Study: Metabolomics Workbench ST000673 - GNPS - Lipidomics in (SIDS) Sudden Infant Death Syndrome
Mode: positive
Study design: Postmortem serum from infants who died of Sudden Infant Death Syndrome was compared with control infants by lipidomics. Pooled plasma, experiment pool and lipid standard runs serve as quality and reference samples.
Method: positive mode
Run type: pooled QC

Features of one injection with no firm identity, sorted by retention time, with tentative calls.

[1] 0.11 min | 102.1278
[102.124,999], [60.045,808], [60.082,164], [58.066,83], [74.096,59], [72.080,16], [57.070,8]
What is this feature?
Precursor loses C3H6 to 60.082. Low-mass fragments fit 74.096 C4H12N+, 60.082 C3H10N+, 58.066 C3H8N+.

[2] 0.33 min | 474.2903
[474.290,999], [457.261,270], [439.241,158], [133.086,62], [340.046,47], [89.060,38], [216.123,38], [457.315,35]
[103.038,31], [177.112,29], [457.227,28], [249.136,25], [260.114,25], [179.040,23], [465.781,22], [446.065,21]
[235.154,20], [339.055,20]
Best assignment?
Low-mass fragments fit 133.086 C6H13O3+, 103.038 C4H7O3+, 89.060 C4H9O2+. Often a marker: 133.086 (polyethylene glycol unit); isomers are possible. Ranked ion formulas (unconfirmed): C24H44NO6S+ 0.19.

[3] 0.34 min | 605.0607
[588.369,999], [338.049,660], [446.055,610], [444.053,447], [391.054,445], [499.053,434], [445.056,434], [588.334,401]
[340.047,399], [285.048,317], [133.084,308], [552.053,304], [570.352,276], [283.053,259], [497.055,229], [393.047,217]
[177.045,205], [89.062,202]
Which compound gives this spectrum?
Unknown.

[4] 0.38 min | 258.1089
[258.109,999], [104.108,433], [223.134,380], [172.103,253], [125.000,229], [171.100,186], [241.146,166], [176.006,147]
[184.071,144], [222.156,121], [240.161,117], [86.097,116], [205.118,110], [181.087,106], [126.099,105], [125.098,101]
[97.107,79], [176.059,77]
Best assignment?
Tentative composition C8H21NO6P+.

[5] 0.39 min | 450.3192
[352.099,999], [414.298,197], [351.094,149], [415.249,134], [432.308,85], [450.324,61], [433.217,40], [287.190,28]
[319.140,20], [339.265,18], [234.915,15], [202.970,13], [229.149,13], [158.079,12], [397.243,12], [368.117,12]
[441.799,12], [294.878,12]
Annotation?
Precursor loses 2 H2O to 414.298. The ion is C26H44NO5+. This scan alone may not settle the call. Some main peaks are unassigned, so the spectrum may be mixed.

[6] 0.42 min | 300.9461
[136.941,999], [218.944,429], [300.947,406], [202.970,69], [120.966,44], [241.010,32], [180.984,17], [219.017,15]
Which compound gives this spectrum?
Likely inorganic or metal-containing ion. (p = 0.80)

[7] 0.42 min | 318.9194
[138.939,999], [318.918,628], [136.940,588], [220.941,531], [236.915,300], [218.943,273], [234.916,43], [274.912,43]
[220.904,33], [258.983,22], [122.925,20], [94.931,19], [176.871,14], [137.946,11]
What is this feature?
Likely inorganic or metal-containing ion. (p = 0.80)

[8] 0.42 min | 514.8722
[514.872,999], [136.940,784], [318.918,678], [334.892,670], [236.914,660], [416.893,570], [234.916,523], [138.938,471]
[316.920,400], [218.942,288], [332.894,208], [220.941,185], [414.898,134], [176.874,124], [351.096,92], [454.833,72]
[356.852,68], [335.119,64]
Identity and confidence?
Likely inorganic or metal-containing ion. (p = 0.80)

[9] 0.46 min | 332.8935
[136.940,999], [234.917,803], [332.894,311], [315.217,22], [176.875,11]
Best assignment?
Likely inorganic or metal-containing ion. This scan alone may not settle the call. (p = 0.77)

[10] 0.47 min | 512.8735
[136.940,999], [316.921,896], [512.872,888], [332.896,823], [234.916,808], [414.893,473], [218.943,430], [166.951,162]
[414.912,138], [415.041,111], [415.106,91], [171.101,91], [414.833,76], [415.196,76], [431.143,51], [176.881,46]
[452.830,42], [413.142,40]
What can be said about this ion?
Likely inorganic or metal-containing ion. (p = 0.80)

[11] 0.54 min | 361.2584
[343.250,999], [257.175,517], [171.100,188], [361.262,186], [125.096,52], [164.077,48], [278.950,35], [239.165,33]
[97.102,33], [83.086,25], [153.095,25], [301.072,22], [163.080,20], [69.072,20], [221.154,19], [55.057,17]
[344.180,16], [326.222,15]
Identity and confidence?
Precursor loses H2O to 343.250. Tentative composition C19H37O6+. This ion alone may not settle the call. (p = 0.70)

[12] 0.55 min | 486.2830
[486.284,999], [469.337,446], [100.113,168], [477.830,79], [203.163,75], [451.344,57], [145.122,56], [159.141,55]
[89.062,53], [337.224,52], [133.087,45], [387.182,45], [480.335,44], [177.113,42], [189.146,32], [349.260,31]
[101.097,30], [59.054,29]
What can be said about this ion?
Low-mass fragments fit 133.087 C6H13O3+, 101.097 C6H13O+, 100.113 C6H14N+.

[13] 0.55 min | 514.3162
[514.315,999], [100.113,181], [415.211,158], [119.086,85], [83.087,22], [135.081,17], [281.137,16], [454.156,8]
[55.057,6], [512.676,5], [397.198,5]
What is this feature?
Ranked ion formulas (unconfirmed): C30H44NO6+ 0.52. If C30H44NO6+: main product ions: 415.211 C24H31O6+, 135.081 C9H11O+, 119.086 C9H11+, 100.113 C6H14N+.

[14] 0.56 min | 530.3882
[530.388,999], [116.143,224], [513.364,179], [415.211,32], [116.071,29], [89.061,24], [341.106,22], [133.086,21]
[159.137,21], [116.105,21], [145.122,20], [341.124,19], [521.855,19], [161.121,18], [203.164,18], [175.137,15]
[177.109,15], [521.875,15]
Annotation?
Precursor loses NH3 to 513.364. Low-mass fragments fit 116.143 C7H18N+, 116.071 C5H10NO2+.

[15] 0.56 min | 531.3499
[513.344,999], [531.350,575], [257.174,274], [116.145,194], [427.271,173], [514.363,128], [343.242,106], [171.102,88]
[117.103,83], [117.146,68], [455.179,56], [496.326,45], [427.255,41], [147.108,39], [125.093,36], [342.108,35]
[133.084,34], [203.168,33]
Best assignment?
Low-mass fragments fit 171.102 C9H15O3+, 117.103 C5H13N2O+.

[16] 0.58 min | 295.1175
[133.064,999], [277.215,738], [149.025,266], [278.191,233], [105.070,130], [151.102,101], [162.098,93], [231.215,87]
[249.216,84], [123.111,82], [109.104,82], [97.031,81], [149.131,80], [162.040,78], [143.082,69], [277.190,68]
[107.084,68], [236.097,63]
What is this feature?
Precursor loses C6H10O5 to 133.064. Low-mass fragments fit 105.070 C8H9+.

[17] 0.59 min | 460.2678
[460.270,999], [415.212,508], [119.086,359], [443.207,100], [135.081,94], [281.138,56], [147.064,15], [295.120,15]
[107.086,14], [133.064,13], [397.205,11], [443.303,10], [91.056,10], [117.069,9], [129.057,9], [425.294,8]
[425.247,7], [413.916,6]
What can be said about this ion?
Precursor loses C2H7N to 415.212. Fragment formulas: 415.212 C24H31O6+, 281.138 C15H21O5+, 135.081 C9H11O+, 119.086 C9H11+. Tentative composition C26H38NO6+. (p = 0.59)

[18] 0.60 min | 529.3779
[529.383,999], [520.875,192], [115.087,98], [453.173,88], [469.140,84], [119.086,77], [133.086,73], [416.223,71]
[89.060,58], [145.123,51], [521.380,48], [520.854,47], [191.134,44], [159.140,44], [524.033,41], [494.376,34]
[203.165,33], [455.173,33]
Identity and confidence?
Low-mass fragments fit 145.123 C8H17O2+, 119.086 C9H11+, 115.087 C5H11N2O+, 89.060 C4H9O2+. Often a marker: 89.060 (polyethylene glycol unit); isomers are possible.

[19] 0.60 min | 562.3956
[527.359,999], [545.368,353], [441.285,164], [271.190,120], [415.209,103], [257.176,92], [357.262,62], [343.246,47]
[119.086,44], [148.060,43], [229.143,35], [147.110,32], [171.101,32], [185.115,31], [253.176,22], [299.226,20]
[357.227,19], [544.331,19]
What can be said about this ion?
Precursor loses NH3 to 545.368, H2O + NH3 to 527.359.

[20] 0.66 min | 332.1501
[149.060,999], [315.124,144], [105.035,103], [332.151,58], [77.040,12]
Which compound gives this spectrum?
Precursor loses NH3 to 315.124. Likely Diethylene glycol dibenzoate, O=C(OCCOCCOC(=O)c1ccccc1)c1ccccc1 (C18H18O5, [M+NH4]+). Likely class: Benzene and substituted derivatives. (p = 0.87).
Possible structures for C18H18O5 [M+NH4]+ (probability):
- Diethylene glycol dibenzoate, O=C(OCCOCCOC(=O)c1ccccc1)c1ccccc1 0.87
- other 0.13

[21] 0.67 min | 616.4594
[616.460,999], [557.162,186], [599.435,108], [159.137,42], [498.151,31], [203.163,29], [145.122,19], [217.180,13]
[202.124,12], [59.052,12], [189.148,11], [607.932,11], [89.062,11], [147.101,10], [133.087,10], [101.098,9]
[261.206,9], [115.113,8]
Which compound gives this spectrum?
Precursor loses NH3 to 599.435. Low-mass fragments fit 133.087 C6H13O3+.

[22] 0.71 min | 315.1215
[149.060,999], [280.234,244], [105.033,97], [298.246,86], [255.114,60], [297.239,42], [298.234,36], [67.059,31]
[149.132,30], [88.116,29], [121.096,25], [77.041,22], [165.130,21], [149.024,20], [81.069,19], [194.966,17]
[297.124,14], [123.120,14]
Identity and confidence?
Tentative composition C18H19O5+. This ion alone may not settle the call. (p = 0.61)

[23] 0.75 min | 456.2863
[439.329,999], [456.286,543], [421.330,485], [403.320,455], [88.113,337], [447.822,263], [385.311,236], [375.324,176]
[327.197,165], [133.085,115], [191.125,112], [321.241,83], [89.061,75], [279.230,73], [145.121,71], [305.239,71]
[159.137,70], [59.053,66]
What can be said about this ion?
Low-mass fragments fit 89.061 C4H9O2+, 88.113 C5H14N+.

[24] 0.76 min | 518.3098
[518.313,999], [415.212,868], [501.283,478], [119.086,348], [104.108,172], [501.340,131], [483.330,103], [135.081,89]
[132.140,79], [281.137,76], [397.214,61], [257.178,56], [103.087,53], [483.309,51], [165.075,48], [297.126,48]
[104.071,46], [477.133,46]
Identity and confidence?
Precursor loses NH3 to 501.283. Low-mass fragments fit 119.086 C9H11+, 104.071 C4H10NO2+, 103.087 C4H11N2O+. Ranked ion formulas (unconfirmed): C28H41N5NaO3+ 0.10.

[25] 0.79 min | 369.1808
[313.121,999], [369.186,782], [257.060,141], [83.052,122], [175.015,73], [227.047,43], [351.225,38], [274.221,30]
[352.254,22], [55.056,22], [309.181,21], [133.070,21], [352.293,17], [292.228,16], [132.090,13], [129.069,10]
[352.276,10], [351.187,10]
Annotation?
Ranked ion formulas (unconfirmed): C19H30O5P+ 0.12.
